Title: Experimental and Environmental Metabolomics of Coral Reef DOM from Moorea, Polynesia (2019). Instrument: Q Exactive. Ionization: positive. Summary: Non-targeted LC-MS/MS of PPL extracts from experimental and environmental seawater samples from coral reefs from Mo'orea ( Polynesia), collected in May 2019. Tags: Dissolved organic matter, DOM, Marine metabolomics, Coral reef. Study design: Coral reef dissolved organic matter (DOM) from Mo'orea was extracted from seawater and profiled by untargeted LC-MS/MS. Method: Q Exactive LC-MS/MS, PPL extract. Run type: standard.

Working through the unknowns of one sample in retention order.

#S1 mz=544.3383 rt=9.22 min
79.055|8 = C6H7+, 81.070|10 = C6H9+, 83.050|6 = C5H7O+,
84.056|53 = C3H6N3+, 85.065|7 = C5H9O+, 91.054|8 = C7H7+,
93.070|18 = C7H9+, 95.049|12 = C6H7O+, 95.086|8 = C7H11+,
105.070|7 = C8H9+, 107.086|18 = C8H11+, 109.065|10 = C7H9O+,
109.101|9 = C8H13+, 111.044|6 = C6H7O2+, 115.039|8 = C5H7O3+,
119.086|12 = C9H11+, 121.101|8 = C9H13+, 123.081|9 = C8H11O+,
127.075|6 = C7H11O2+, 131.086|8 = C10H11+, 133.101|9 = C10H13+,
135.081|9 = C9H11O+, 145.101|9 = C11H13+, 147.081|8 = C10H11O+,
149.097|8 = C10H13O+, 153.091|6 = C9H13O2+, 161.097|7 = C11H13O+,
167.071|8 = C9H11O3+, 175.112|6 = C12H15O+, 177.091|6 = C11H13O2+,
181.086|7 = C10H13O3+, 189.092|6 = C12H13O2+, 350.208|21 = C18H28N3O4+,
414.197|15, 484.318|51 = C28H42N3O4+, 544.339|100 = C30H46N3O6+ precursor
ID: Best ion formula, uncertain: C30H46N3O6+.

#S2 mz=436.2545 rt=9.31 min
81.070|23 = C6H9+, 83.086|28 = C6H11+, 93.070|24 = C7H9+,
95.086|24 = C7H11+, 97.065|22 = C6H9O+, 97.101|25 = C7H13+,
107.086|31 = C8H11+, 109.065|31 = C7H9O+, 109.101|19 = C8H13+,
111.044|30 = C6H7O2+, 111.081|53 = C7H11O+, 115.075|19 = C6H11O2+,
119.086|23 = C9H11+, 125.060|20 = C7H9O2+, 125.096|47 = C8H13O+,
133.101|20 = C10H13+, 135.080|22 = C9H11O+, 137.060|33 = C8H9O2+,
139.076|23 = C8H11O2+, 143.070|55 = C7H11O3+, 145.101|21 = C11H13+,
157.086|28 = C8H13O3+, 161.096|18 = C11H13O+, 175.097|19 = C8H15O4+,
189.112|44 = C9H17O4+, 199.096|20 = C10H15O4+, 203.128|29 = C10H19O4+,
213.112|22 = C11H17O4+, 217.106|25, 231.121|30,
245.138|45 = C12H21O5+, 259.154|96 = C13H23O5+, 341.175|20,
387.179|20, 401.221|100, 419.203|20
ID: Ion formula C20H38NO9+; adduct and structure open.

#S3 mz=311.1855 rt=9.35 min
81.070|55 = C6H9+, 93.070|44 = C7H9+, 95.049|41 = C6H7O+,
95.086|65 = C7H11+, 107.086|74 = C8H11+, 109.065|42 = C7H9O+,
109.101|66 = C8H13+, 119.086|52 = C9H11+, 121.101|61 = C9H13+,
123.080|45 = C8H11O+, 131.086|46 = C10H11+, 133.101|52 = C10H13+,
135.080|51 = C9H11O+, 145.101|58 = C11H13+, 147.117|40 = C11H15+,
149.096|48 = C10H13O+, 159.081|41 = C11H11O+, 159.117|59 = C12H15+,
163.112|40 = C11H15O+, 173.096|45, 173.133|59 = C13H17+,
177.091|49 = C11H13O2+, 191.107|73 = C12H15O2+, 201.127|62 = C14H17O+,
205.122|48 = C13H17O2+, 209.117|67 = C12H17O3+, 215.143|38 = C15H19O+,
217.159|45 = C15H21O+, 219.102|76, 219.138|80 = C14H19O2+,
233.154|85 = C15H21O2+, 235.169|65 = C15H23O2+, 247.133|58 = C15H19O3+,
251.164|57 = C15H23O3+, 261.150|98, 279.160|100
ID: Ion formula C17H27O5+; adduct and structure open.

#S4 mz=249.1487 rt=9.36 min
81.070|5 = C6H9+, 93.070|4, 95.086|11 = C7H11+,
105.070|9 = C8H9+, 107.086|8 = C8H11+, 109.101|9 = C8H13+,
119.086|13 = C9H11+, 121.101|7 = C9H13+, 133.101|65 = C10H13+,
135.117|4 = C10H15+, 137.060|12 = C8H9O2+, 143.086|4,
145.101|4, 147.081|5 = C10H11O+, 147.117|40 = C11H15+,
151.075|10 = C9H11O2+, 157.101|6 = C12H13+, 161.096|8 = C11H13O+,
161.133|13 = C12H17+, 171.117|7 = C13H15+, 173.133|5 = C13H17+,
175.075|5 = C11H11O2+, 175.112|16 = C12H15O+, 175.148|4 = C13H19+,
189.091|7 = C12H13O2+, 189.128|17 = C13H17O+, 189.164|8,
191.143|5 = C13H19O+, 193.122|4 = C12H17O2+, 203.143|4,
203.180|100, 217.086|9, 217.122|11 = C14H17O2+,
231.139|5, 231.174|17, 249.149|13 = C15H21O3+ precursor
ID: Ion formula C15H21O3+; adduct and structure open.

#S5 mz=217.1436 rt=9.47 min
79.054|8 = C6H7+, 81.070|6 = C6H9+, 83.086|16 = C6H11+,
93.070|8 = C7H9+, 97.101|71 = C7H13+, 107.086|31 = C8H11+,
109.101|2, 111.080|3, 117.070|2,
125.096|100 = C8H13O+, 135.080|25 = C9H11O+, 143.086|4,
143.107|3, 153.091|21 = C9H13O2+, 157.102|7,
157.122|9 = C9H17O2+ from *CCCCCCCC(=O)OC, 171.102|5 = C9H15O3+, 171.117|3,
175.112|2, 185.117|6 = C10H17O3+, 189.128|2,
203.128|56 = C10H19O4+
ID: Likely Dimethyl azelate, COC(=O)CCCCCCCC(=O)OC (C11H20O4, [M+H]+). Likely class: Fatty Acyls.
Candidates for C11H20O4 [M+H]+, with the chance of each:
  Dimethyl azelate, COC(=O)CCCCCCCC(=O)OC (0.71)
  10-Methoxy-10-oxodecanoic acid, COC(=O)CCCCCCCCC(=O)O (0.04)
  other (0.25)

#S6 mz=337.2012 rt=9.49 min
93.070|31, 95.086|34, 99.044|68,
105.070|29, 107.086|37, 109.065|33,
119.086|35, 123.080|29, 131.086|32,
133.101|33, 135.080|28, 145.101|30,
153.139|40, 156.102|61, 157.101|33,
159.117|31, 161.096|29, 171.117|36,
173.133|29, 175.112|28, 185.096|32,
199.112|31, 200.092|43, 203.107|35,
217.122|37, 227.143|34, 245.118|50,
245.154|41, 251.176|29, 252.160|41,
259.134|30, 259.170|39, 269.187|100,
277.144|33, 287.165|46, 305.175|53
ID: Losses from the precursor: CH4O to 305.175. Small ions: 173.133 C13H17+, 171.117 C13H15+, 159.117 C12H15+, 157.101 C12H13+, 156.102 C8H14NO2+, 153.139 C9H17N2+, 145.101 C11H13+, 135.080 C9H11O+, 133.101 C10H13+, 131.086 C10H11+, 123.080 C8H11O+, 119.086 C9H11+, 109.065 C7H9O+, 107.086 C8H11+, 105.070 C8H9+, 99.044 C5H7O2+, 95.086 C7H11+, 93.070 C7H9+. No formula scored well. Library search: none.

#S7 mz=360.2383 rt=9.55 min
81.070|15 = C6H9+, 93.070|12 = C7H9+, 95.086|17 = C7H11+,
97.065|11 = C6H9O+, 105.070|11 = C8H9+, 107.086|14 = C8H11+,
109.101|14 = C8H13+, 111.081|32 = C7H11O+, 119.086|12 = C9H11+,
121.101|15 = C9H13+, 123.080|12 = C8H11O+, 149.096|11 = C10H13O+,
173.133|13 = C13H17+, 181.086|13 = C10H13O3+, 191.107|11 = C12H15O2+,
197.133|11 = C15H17+, 215.143|36 = C15H19O+, 223.132|12,
231.102|18, 233.118|11, 233.154|44 = C15H21O2+,
243.138|19 = C16H19O2+, 247.169|15 = C16H23O2+, 251.128|17,
251.164|28 = C15H23O3+, 261.149|62 = C16H21O3+, 265.180|35 = C16H25O3+,
275.164|14 = C17H23O3+, 275.201|13, 279.160|59 = C16H23O4+,
283.191|11 = C16H27O4+, 293.175|100 = C17H25O4+, 293.210|13,
311.149|11, 311.185|19 = C17H27O5+, 325.203|39
ID: Ion C18H34NO6+, likely [M+NH4]+ of C18H30O6; structure open. A better scan would help confirm this.

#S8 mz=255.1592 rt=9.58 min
79.054|7 = C6H7+, 81.070|18 = C6H9+, 93.070|14 = C7H9+,
95.086|23 = C7H11+, 97.065|11 = C6H9O+, 105.070|7 = C8H9+,
107.086|18 = C8H11+, 109.101|17 = C8H13+, 119.086|14 = C9H11+,
121.101|28 = C9H13+, 123.117|8 = C9H15+, 125.060|7 = C7H9O2+,
125.096|9 = C8H13O+, 131.086|7 = C10H11+, 133.101|8 = C10H13+,
135.117|25 = C10H15+, 141.091|7 = C8H13O2+, 145.101|17 = C11H13+,
149.133|11 = C11H17+, 153.128|29 = C10H17O+, 159.117|15 = C12H15+,
161.133|23 = C12H17+, 163.112|16 = C11H15O+, 175.148|9 = C13H19+,
177.128|21 = C12H17O+, 177.164|43 = C13H21+, 181.122|8 = C11H17O2+,
191.180|35, 195.138|10 = C12H19O2+, 201.164|21,
205.123|22 = C13H17O2+, 219.175|35, 223.133|21 = C13H19O3+,
223.168|8, 237.185|100, 241.144|18 = C13H21O4+
ID: Ion formula C14H23O4+; adduct and structure open.

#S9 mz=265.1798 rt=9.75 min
81.070|8 = C6H9+, 85.065|8 = C5H9O+, 95.049|26 = C6H7O+,
95.086|9 = C7H11+, 107.086|9 = C8H11+, 109.065|9 = C7H9O+,
109.101|11 = C8H13+, 119.086|10 = C9H11+, 121.065|15 = C8H9O+,
121.101|11 = C9H13+, 123.080|11 = C8H11O+, 127.075|11 = C7H11O2+,
131.086|8 = C10H11+, 133.101|11 = C10H13+, 135.080|16 = C9H11O+,
137.096|10 = C9H13O+, 145.101|13 = C11H13+, 147.117|7 = C11H15+,
149.060|37 = C9H9O2+, 149.096|11 = C10H13O+, 159.081|8,
173.096|9, 173.133|22 = C13H17+, 177.091|10 = C11H13O2+,
187.148|13 = C14H19+, 191.107|35 = C12H15O2+, 191.143|8 = C13H19O+,
197.133|7 = C15H17+, 205.122|50 = C13H17O2+, 205.158|25 = C14H21O+,
215.143|20 = C15H19O+, 219.174|9 = C15H23O+, 233.117|51,
233.154|100 = C15H21O2+, 247.169|15 = C16H23O2+, 265.180|76 = C16H25O3+ precursor
ID: Ion C16H25O3+, likely [M+H]+ of C16H24O3; structure open.

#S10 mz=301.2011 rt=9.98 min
81.070|36 = C6H9+, 83.086|14 = C6H11+, 93.070|23 = C7H9+,
95.086|43 = C7H11+, 97.065|14 = C6H9O+, 107.086|32 = C8H11+,
109.101|33 = C8H13+, 113.060|15 = C6H9O2+, 119.086|20 = C9H11+,
121.101|28 = C9H13+, 123.117|22 = C9H15+, 129.055|24 = C6H9O3+,
131.086|18 = C10H11+, 133.101|18 = C10H13+, 135.081|16 = C9H11O+,
135.117|16 = C10H15+, 139.075|17 = C8H11O2+, 145.101|18 = C11H13+,
149.133|26 = C11H17+, 159.117|23 = C12H15+, 167.143|55 = C11H19O+,
173.133|34 = C13H17+, 177.128|14, 181.159|21 = C12H21O+,
183.117|14 = C14H15+, 191.143|31 = C13H19O+, 201.128|21 = C14H17O+,
209.153|46 = C13H21O2+, 219.138|36 = C14H19O2+, 237.148|66 = C14H21O3+,
241.123|15, 241.159|17, 251.201|17,
255.158|100 = C14H23O4+, 266.220|30, 283.170|24
ID: Ion C16H29O5+, likely [M+H]+ of C16H28O5; structure open.

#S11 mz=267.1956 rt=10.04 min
81.070|14 = C6H9+, 93.070|11 = C7H9+, 95.049|16 = C6H7O+,
95.086|17 = C7H11+, 105.070|8 = C8H9+, 107.086|11 = C8H11+,
109.065|19 = C7H9O+, 109.101|13 = C8H13+, 119.086|14 = C9H11+,
121.101|13 = C9H13+, 127.075|8 = C7H11O2+, 133.101|17 = C10H13+,
135.080|7 = C9H11O+, 135.117|8 = C10H15+, 137.096|8 = C9H13O+,
147.117|14 = C11H15+, 151.112|24 = C10H15O+, 161.096|9,
161.133|9 = C12H17+, 165.091|9 = C10H13O2+, 165.128|13 = C11H17O+,
175.112|12, 179.107|9 = C11H15O2+, 189.128|11 = C13H17O+,
189.164|8 = C14H21+, 191.107|30, 193.122|22 = C12H17O2+,
207.138|14 = C13H19O2+, 207.174|7 = C14H23O+, 211.133|75 = C12H19O3+,
217.123|8, 235.133|100, 235.168|12,
249.185|15 = C16H25O2+, 253.144|11, 267.195|50 = C16H27O3+ precursor
ID: Ion formula C16H27O3+; adduct and structure open.

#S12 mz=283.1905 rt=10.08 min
81.070|58 = C6H9+, 91.054|26 = C7H7+, 93.070|47 = C7H9+,
95.086|71 = C7H11+, 107.086|49 = C8H11+, 109.101|60 = C8H13+,
111.080|26 = C7H11O+, 119.086|33 = C9H11+, 121.101|56 = C9H13+,
123.080|33 = C8H11O+, 123.117|33 = C9H15+, 131.086|29 = C10H11+,
133.101|36 = C10H13+, 135.081|26 = C9H11O+, 135.117|40 = C10H15+,
139.075|33 = C8H11O2+, 145.101|100 = C11H13+, 147.117|32 = C11H15+,
159.117|51, 167.107|27 = C10H15O2+, 169.101|58 = C13H13+,
173.133|29 = C13H17+, 187.112|53 = C13H15O+, 187.148|35 = C14H19+,
195.102|52 = C11H15O3+, 205.159|75 = C14H21O+, 209.117|27 = C12H17O3+,
219.138|29 = C14H19O2+, 223.112|30, 223.169|42 = C14H23O2+,
233.154|53 = C15H21O2+, 237.185|40 = C15H25O2+, 251.165|57 = C15H23O3+,
251.201|31, 265.217|77, 269.175|67 = C15H25O4+
ID: Ion C16H27O4+, likely [M+H]+ of C16H26O4; structure open.

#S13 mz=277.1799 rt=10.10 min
85.101|21 = C6H13+, 89.060|100, 107.070|4,
133.086|21, 137.060|3, 151.097|29,
245.154|3, 277.183|2 = C17H25O3+ precursor
ID: Ion C17H25O3+, likely [M+H]+ of C17H24O3; structure open.

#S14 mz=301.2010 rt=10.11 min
81.070|16 = C6H9+, 83.049|8 = C5H7O+, 93.070|11 = C7H9+,
95.086|20 = C7H11+, 97.065|7 = C6H9O+, 97.101|6 = C7H13+,
105.070|6 = C8H9+, 107.086|12 = C8H11+, 109.101|13 = C8H13+,
111.044|26 = C6H7O2+, 119.086|7 = C9H11+, 121.101|15 = C9H13+,
125.060|7 = C7H9O2+, 127.112|6 = C8H15O+, 131.086|7 = C10H11+,
133.101|6 = C10H13+, 135.081|7 = C9H11O+, 145.101|6 = C11H13+,
149.133|10 = C11H17+, 159.117|10 = C12H15+, 163.148|15 = C12H19+,
173.133|13 = C13H17+, 181.159|52 = C12H21O+, 183.117|6 = C14H15+,
191.143|11 = C13H19O+, 197.133|8 = C15H17+, 201.127|9 = C14H17O+,
209.153|25 = C13H21O2+, 219.138|14 = C14H19O2+, 237.148|54 = C14H21O3+,
241.122|6, 241.159|8, 255.159|100 = C14H23O4+,
266.220|8, 269.116|7, 283.169|7
ID: Ion C16H29O5+, likely [M+H]+ of C16H28O5; structure open.

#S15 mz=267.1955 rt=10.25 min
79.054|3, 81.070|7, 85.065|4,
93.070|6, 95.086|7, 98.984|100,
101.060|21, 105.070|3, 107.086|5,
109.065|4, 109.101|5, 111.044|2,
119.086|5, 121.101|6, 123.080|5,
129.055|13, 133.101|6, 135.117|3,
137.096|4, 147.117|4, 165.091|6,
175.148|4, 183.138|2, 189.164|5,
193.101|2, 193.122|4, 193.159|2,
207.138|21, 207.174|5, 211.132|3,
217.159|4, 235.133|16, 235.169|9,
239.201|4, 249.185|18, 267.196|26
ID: Ion formula C16H27O3+; adduct and structure open. Possibly formed in the source. Much of the strong signal is not assigned to this ion.
